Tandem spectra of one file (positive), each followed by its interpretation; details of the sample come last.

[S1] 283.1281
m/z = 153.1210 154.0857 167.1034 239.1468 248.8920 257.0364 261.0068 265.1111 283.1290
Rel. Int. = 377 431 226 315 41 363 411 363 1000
Ion formula probably C11H20N2NaO5+. This ion alone may not settle the call. Some main peaks are unassigned, so the spectrum may be mixed. tR 106 s.

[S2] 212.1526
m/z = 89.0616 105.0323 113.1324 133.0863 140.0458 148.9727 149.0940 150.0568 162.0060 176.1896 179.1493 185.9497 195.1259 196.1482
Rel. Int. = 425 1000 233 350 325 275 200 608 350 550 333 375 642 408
Mass differences fit NH3 to 195.1259. tR 131 s.

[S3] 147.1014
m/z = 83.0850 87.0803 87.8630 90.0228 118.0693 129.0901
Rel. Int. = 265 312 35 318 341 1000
Ion C7H15O3+, likely [M+H]+ of C7H14O3; structure open. Confidence 0.82. tR 154 s.
Assigned peaks: 83.0850 = C6H11+ (CH2O2 + H2O lost); 87.0803 = C5H11O+ (C2H4O2 lost); 129.0901 = C7H13O2+ (H2O lost)

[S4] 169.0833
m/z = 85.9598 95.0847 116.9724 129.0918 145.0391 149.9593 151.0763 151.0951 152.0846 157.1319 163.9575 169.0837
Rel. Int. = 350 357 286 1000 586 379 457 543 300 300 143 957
Composition C7H14NaO3+; not identified further. This ion alone may not settle the call. tR 155 s.

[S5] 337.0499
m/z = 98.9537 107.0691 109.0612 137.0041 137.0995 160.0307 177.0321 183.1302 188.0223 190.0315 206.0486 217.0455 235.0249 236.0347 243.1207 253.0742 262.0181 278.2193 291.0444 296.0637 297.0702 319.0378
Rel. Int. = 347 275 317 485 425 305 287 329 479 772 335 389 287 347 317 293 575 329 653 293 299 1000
Mass differences fit H2O to 319.0378, CH2O2 to 291.0444, C2H5NO2 to 262.0181. Candidate ion formulas, none certain: C14H13N2O6S+ (64% of fragment height). If right, neutral C14H12N2O6S, [M+H]+. If C14H13N2O6S+: assigned ions: 319.0378 C14H11N2O5S+, 291.0444 C13H11N2O4S+, 262.0181 C12H8NO4S+, 217.0455 C7H9N2O6+, 190.0315 C10H8NOS+, 137.0041 C7H5OS+. tR 175 s.

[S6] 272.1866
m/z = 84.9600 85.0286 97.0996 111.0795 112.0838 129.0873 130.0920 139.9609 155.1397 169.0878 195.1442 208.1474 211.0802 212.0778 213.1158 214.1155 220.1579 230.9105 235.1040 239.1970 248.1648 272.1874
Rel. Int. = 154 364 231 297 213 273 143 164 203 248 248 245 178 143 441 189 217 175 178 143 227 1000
Ion formula probably C14H26NO4+. A better scan would help confirm this. Some main peaks are unassigned, so the spectrum may be mixed. tR 182 s.

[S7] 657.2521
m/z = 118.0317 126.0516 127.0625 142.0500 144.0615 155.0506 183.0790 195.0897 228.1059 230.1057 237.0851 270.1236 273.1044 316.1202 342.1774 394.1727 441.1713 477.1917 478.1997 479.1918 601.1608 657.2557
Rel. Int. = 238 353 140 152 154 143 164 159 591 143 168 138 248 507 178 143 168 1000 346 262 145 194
Mass differences fit C6H12O6 to 477.1917. Small ions: 142.0500 C6H8NO3+. tR 183 s.

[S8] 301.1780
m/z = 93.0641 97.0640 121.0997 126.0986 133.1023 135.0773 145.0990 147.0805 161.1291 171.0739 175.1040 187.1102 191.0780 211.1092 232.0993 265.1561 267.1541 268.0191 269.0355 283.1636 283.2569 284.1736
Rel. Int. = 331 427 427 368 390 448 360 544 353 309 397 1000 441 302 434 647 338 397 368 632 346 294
Mass differences fit 2 H2O to 265.1561. Candidate ion formulas, none certain: C14H25N2O5+ (54% of fragment height). tR 212 s.

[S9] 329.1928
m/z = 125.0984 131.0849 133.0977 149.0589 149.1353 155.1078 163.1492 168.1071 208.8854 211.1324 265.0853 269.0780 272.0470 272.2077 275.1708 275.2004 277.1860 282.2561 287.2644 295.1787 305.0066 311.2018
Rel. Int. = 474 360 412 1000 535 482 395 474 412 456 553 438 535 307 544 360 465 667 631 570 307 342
Small ions: 163.1492 C12H19+, 155.1078 C9H15O2+. tR 213 s.

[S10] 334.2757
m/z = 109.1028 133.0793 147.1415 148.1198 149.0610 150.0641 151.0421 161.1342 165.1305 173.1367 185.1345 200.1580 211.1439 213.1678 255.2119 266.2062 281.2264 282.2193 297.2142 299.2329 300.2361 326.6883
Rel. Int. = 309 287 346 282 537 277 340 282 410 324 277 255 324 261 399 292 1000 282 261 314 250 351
Ion formula probably C21H36NO2+. Some main peaks are unassigned, so the spectrum may be mixed. tR 234 s.

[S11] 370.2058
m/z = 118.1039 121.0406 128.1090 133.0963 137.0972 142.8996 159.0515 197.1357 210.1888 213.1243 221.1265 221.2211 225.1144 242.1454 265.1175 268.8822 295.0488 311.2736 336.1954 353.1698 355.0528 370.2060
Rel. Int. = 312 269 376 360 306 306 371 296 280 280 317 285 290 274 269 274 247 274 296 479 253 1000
Small ions: 137.0972 C9H13O+, 133.0963 C5H13N2O2+. tR 242 s.

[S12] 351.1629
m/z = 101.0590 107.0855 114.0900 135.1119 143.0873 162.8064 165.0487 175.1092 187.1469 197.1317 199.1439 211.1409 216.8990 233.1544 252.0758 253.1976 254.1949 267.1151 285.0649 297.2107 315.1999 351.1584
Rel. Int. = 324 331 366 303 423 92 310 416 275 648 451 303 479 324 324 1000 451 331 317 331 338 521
Small ions: 135.1119 C5H15N2O2+, 107.0855 C8H11+. tR 250 s.

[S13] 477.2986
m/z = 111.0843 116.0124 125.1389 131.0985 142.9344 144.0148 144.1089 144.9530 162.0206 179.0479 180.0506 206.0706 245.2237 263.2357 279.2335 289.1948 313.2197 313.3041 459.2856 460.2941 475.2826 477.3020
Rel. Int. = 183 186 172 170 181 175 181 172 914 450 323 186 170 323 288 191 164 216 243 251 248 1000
Mass differences fit H2O to 459.2856. tR 262 s.

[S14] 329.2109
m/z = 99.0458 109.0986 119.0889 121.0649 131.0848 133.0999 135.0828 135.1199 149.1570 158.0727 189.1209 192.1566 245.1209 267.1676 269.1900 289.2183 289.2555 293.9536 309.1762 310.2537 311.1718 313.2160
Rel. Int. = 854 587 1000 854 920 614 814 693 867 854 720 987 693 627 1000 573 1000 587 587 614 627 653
Mass differences fit C2H4O2 to 269.1900. tR 281 s.

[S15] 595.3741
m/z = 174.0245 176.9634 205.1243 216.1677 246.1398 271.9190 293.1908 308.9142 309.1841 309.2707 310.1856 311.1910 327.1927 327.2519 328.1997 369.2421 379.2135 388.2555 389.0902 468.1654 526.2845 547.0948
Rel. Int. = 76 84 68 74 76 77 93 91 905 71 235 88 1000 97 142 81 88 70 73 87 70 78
Ion formula probably C38H52NaO4+. This ion alone may not settle the call. Confidence 0.80. tR 293 s.
Assigned peaks: 293.1908 = C21H25O+

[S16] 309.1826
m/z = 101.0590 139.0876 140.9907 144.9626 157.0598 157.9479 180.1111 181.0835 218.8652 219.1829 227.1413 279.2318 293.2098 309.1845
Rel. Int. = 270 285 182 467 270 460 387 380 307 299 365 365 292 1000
Composition C19H26NaO2+; not identified further. This ion alone may not settle the call. Some main peaks are unassigned, so the spectrum may be mixed. tR 294 s.

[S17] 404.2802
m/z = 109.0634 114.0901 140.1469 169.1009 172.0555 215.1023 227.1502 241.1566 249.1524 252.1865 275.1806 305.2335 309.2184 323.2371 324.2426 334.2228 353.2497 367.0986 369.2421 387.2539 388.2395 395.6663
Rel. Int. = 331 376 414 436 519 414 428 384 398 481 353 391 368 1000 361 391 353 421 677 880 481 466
Ion formula probably C24H38NO4+. tR 295 s.

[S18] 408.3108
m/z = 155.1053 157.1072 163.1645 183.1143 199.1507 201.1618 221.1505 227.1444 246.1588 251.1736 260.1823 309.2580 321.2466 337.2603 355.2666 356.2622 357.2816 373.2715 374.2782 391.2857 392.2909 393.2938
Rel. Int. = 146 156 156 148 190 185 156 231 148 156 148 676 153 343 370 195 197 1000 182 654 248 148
Composition C24H42NO4+; not identified further. tR 313 s.

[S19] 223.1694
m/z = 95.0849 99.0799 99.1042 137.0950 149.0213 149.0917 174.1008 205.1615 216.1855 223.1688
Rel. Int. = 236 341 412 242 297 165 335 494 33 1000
Ion formula probably C14H23O2+. tR 316 s.

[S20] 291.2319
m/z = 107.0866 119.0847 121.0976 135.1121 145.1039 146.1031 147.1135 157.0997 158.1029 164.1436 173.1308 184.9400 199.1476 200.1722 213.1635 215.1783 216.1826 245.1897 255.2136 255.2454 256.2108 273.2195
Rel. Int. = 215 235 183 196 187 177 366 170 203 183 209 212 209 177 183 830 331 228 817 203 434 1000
Composition C19H31O2+; not identified further. tR 319 s.

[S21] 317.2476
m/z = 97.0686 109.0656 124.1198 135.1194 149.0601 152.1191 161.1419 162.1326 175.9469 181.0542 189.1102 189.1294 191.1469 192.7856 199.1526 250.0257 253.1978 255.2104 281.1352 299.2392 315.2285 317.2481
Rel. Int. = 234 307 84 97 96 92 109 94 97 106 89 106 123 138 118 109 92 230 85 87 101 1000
Composition C21H33O2+; not identified further. tR 320 s.

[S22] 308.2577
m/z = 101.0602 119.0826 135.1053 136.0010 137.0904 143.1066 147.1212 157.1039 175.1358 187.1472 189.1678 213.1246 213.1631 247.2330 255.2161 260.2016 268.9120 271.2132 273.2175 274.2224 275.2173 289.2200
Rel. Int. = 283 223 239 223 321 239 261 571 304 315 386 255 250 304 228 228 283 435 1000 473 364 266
Ion formula probably C19H34NO2+. Some main peaks are unassigned, so the spectrum may be mixed. tR 325 s.

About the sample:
Organism: Homo sapiens
Acquired on: maXis
Study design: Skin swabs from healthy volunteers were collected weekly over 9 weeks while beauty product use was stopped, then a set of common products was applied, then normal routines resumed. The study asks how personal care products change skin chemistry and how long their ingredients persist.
Treatment: personal products resumed
Time: week 9
Clinical group: healthy
Material: skin swab, Armpit
Method: C18 positive ESI, maXis Q-TOF
Study: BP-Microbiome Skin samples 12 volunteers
